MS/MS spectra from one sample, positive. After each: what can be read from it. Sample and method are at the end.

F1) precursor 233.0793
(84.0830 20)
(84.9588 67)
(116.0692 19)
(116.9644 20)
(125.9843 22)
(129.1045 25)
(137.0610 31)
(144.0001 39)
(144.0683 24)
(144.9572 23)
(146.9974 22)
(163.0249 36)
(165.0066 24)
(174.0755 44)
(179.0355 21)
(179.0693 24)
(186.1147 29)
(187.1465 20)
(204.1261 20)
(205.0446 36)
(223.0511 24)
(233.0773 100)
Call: Ion formula C11H14NaO4+; adduct and structure open. This ion alone may not settle the call. Some main peaks are unassigned, so the spectrum may be mixed. Eluted at 46 s.

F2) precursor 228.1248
(81.0337 6) [C5H5O+]
(86.0967 11) [C5H12N+]
(97.1041 4)
(99.0447 13) [C5H7O2+]
(100.0733 4)
(105.0341 65) [C7H5O+]
(108.0822 4)
(110.0699 10)
(113.0347 62)
(116.9027 4)
(117.0553 20) [C5H9O3+]
(135.0826 4)
(149.0598 100) [C9H9O2+ (C2H9NO2 lost)]
(150.0654 13)
(151.0724 4)
(167.0696 6) [C9H11O3+ (C2H7NO lost)]
(168.0704 8)
(177.0554 9)
(193.1003 8)
(197.0807 6) [C10H13O4+ (CH5N lost)]
(209.0916 4)
(209.1488 4)
Call: Ion formula probably C11H18NO4+. This scan alone may not settle the call. (p = 0.87). Eluted at 46 s.

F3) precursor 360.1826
(82.0653 7) [C5H8N+]
(86.0942 12)
(105.0314 28)
(115.0527 4)
(127.0517 7)
(129.1015 8)
(132.1039 5)
(133.0600 4)
(136.0742 4)
(157.0988 5)
(163.0764 100) [C10H11O2+]
(164.0823 15)
(179.0358 7)
(189.1312 5)
(199.1476 5) [C15H19+]
(201.1262 6)
(209.1220 4)
(210.0742 5)
(215.1037 5)
(244.0960 5) [C14H14NO3+]
(331.0415 4)
(358.1235 7)
Call: Ion formula probably C20H26NO5+. (p = 0.71). Eluted at 46 s.

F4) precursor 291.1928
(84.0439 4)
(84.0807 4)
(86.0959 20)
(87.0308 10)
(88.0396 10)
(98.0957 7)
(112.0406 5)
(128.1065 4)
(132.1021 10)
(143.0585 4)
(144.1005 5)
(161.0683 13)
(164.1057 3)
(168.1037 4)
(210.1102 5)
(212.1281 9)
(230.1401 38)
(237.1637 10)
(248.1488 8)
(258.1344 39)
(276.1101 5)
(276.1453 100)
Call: Small ions: 132.1021 C6H14NO2+, 88.0396 C3H6NO2+, 86.0959 C5H12N+. Possible markers: 86.0959 (leucine or isoleucine immonium). Eluted at 47 s.

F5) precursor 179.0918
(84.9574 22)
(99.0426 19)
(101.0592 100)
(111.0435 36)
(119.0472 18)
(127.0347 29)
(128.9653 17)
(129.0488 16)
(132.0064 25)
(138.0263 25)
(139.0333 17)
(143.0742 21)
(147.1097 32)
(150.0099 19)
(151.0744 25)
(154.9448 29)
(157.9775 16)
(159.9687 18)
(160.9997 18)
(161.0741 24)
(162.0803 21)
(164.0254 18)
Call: Ion formula probably C7H15O5+. Some main peaks are unassigned, so the spectrum may be mixed. Eluted at 47 s.

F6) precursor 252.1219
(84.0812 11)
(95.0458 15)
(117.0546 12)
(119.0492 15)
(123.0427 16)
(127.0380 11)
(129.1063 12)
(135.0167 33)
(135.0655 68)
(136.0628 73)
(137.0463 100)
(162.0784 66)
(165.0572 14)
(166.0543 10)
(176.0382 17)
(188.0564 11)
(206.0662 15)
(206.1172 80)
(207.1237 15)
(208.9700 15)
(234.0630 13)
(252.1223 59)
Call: Small ions: 135.0655 C5H11O4+, 117.0546 C5H9O3+, 84.0812 C5H10N+. Eluted at 48 s.

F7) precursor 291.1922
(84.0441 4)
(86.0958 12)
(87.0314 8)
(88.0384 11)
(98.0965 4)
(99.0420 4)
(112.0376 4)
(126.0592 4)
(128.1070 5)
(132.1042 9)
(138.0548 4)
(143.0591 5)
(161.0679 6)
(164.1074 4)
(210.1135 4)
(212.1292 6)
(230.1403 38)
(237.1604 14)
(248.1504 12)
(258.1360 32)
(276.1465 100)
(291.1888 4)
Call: Precursor loses 3 H2O to 237.1604. Small ions: 86.0958 C5H12N+. Eluted at 48 s.

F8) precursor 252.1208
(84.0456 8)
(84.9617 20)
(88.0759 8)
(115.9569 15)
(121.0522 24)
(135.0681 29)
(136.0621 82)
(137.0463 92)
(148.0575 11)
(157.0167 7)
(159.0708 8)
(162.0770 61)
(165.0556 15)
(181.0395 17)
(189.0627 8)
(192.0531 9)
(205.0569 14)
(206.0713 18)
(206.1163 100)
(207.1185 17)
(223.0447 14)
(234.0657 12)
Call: Small ions: 136.0621 C5H6N5+, 88.0759 C4H10NO+. Possible markers: 136.0621 (protonated adenine). Eluted at 49 s.

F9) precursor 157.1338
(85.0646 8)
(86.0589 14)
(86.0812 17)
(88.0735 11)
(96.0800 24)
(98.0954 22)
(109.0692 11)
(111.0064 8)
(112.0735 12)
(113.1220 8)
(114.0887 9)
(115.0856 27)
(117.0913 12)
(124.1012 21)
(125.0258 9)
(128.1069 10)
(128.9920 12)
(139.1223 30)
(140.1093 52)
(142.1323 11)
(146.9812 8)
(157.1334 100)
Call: Ion formula probably C8H17N2O+. Eluted at 50 s.

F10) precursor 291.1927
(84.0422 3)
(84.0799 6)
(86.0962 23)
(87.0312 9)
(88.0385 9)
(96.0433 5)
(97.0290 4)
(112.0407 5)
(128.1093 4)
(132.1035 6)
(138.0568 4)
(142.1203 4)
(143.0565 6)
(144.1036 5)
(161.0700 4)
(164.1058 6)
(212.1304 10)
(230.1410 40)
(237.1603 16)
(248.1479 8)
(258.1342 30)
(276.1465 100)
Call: Ion formula probably C13H27N2O5+. This scan alone may not settle the call. Some main peaks are unassigned, so the spectrum may be mixed. Eluted at 50 s.

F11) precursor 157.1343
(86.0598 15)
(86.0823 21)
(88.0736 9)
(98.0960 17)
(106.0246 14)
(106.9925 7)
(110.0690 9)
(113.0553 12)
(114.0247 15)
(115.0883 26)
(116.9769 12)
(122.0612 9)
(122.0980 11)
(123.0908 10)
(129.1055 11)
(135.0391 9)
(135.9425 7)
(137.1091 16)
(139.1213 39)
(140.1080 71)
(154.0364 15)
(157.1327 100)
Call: Ion formula probably C8H17N2O+. Eluted at 51 s.

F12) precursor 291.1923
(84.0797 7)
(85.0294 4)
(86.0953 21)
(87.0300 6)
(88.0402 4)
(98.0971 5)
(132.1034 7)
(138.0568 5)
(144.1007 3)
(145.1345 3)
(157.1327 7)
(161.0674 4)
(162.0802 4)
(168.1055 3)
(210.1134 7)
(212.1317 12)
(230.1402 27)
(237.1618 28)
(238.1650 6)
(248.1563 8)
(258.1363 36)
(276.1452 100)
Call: Ion formula C13H27N2O5+; adduct and structure open. This scan alone may not settle the call. Some main peaks are unassigned, so the spectrum may be mixed. Eluted at 51 s.

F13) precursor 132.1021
(84.0434 4)
(84.9589 6)
(85.0282 3)
(85.0643 29) [C5H9O+ (CH5NO lost)]
(86.0580 4)
(86.0963 100) [C5H12N+ (CH2O2 lost)]
(87.0255 3)
(87.0424 6)
(97.0234 4)
(114.0238 5)
(115.0340 3)
(132.1016 32) [C6H14NO2+ (precursor)]
Call: [M+H]+ of C6H13NO2; a weak lead is Leucine, CC(C)CC(N)C(=O)O or something close to it. (p = 0.58). Eluted at 51 s.
Possible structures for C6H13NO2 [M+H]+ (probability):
  Leucine, CC(C)CC(N)C(=O)O: 0.58
  Isoleucine, CCC(C)C(N)C(=O)O: 0.06
  something else: 0.36

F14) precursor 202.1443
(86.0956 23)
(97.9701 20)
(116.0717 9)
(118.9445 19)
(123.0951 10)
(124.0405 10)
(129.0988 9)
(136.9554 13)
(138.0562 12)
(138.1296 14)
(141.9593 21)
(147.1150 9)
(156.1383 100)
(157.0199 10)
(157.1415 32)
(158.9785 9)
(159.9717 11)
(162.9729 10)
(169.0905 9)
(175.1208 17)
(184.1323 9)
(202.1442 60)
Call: Ion formula C10H20NO3+; adduct and structure open. Eluted at 51 s.

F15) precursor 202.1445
(84.9599 3)
(86.0961 13) [C5H12N+]
(88.0751 4) [C4H10NO+]
(98.0598 8) [C5H8NO+]
(99.0421 4)
(110.0835 3)
(115.0966 3)
(117.0584 3)
(118.9470 7)
(126.0576 3)
(136.9520 6)
(138.0544 4)
(144.0633 6)
(156.1392 100) [C9H18NO+ (CH2O2 lost)]
(157.0182 3)
(157.1005 4)
(157.1410 4)
(159.9698 7)
(186.0705 3)
(202.1449 20) [C10H20NO3+ (precursor)]
Call: Likely formula C10H19NO3 ([M+H]+, ion C10H20NO3+). (p = 0.79). Eluted at 52 s.

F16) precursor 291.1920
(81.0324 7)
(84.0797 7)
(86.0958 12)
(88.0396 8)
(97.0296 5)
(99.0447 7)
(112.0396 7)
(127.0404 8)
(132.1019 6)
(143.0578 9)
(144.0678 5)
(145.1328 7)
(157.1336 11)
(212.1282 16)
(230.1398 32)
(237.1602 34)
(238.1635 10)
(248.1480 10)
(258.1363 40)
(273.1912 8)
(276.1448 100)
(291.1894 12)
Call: Ion formula probably C13H27N2O5+. This scan alone may not settle the call. Some main peaks are unassigned, so the spectrum may be mixed. Eluted at 52 s.

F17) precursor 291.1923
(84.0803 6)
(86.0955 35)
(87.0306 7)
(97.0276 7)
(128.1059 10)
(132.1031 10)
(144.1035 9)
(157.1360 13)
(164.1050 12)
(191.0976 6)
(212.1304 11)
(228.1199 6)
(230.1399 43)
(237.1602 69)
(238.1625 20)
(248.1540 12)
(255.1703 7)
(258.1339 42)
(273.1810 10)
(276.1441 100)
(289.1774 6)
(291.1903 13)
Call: Ion formula C13H27N2O5+; adduct and structure open. This scan alone may not settle the call. Eluted at 53 s.

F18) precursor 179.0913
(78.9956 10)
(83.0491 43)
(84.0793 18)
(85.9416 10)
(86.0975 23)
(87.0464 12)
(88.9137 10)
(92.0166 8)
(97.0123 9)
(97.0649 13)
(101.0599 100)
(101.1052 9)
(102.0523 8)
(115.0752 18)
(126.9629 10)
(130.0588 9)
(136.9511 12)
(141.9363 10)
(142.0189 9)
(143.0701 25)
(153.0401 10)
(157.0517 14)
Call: Precursor loses 2 H2O to 143.0701, CH2O2 + H2O to 115.0752. Small ions: 101.0599 C5H9O2+. Eluted at 53 s.

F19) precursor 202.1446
(82.0646 4) [C5H8N+]
(85.0850 3)
(86.0961 15) [C5H12N+]
(88.0395 5) [C3H6NO2+]
(88.0748 4)
(126.0558 4)
(129.1096 4)
(146.0838 5)
(150.9781 3)
(156.1392 100) [C9H18NO+ (CH2O2 lost)]
(157.1424 10)
(159.9711 9)
(173.0112 5)
(175.1339 4)
(179.0210 5)
(184.9933 3)
(186.0813 4)
(202.1442 41) [C10H20NO3+ (precursor)]
Call: Likely formula C10H19NO3 ([M+H]+, ion C10H20NO3+). (p = 0.77). Eluted at 54 s.

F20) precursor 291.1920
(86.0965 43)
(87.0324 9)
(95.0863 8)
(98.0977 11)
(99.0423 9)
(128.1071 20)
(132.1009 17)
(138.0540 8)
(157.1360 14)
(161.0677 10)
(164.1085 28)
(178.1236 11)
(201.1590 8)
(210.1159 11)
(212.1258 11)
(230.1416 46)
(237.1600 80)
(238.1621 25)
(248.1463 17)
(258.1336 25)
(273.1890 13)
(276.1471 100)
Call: Ion formula C13H27N2O5+; adduct and structure open. This scan alone may not settle the call. Some main peaks are unassigned, so the spectrum may be mixed. Eluted at 54 s.

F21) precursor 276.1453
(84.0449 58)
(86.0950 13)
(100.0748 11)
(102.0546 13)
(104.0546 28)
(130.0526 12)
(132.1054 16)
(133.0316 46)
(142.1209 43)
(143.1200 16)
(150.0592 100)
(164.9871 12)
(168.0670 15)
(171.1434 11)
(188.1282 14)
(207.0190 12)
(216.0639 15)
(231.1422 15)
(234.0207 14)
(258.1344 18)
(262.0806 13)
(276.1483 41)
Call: Ion formula probably C12H22NO6+. This scan alone may not settle the call. Some main peaks are unassigned, so the spectrum may be mixed. Eluted at 55 s.

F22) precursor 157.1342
(80.0495 4) [C5H6N+ (C3H11NO lost)]
(85.0777 8)
(86.0601 7) [C4H8NO+ (C4H9N lost)]
(86.0833 25)
(87.0873 5)
(88.0745 10)
(96.0800 13) [C6H10N+ (C2H7NO lost)]
(98.0937 7)
(100.0751 5) [C5H10NO+ (C3H7N lost)]
(112.0782 4)
(113.9631 5)
(114.0532 4)
(114.0935 6)
(118.0628 4)
(122.0954 17)
(123.0838 8)
(125.0018 4)
(127.0306 5)
(139.1241 40) [C8H15N2+ (H2O lost)]
(140.1066 49) [C8H14NO+ (NH3 lost)]
(141.1132 9)
(157.1341 100) [C8H17N2O+ (precursor)]
Call: Likely formula C8H16N2O ([M+H]+, ion C8H17N2O+). This scan alone may not settle the call. (p = 0.72). Eluted at 56 s.

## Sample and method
Organism or sample type: Homo sapiens
Instrument: maXis
Preparation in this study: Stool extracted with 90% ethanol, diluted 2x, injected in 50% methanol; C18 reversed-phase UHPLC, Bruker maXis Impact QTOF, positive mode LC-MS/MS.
This injection: extract: 90% ethanol; clinical group: rotavirus vaccine non-responder; material: stool; treatment: antibiotic use: <6 months; cesarean delivery: No
Title: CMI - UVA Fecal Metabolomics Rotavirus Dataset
Tags: CMI, GNPS, Fecal, Metabolomics
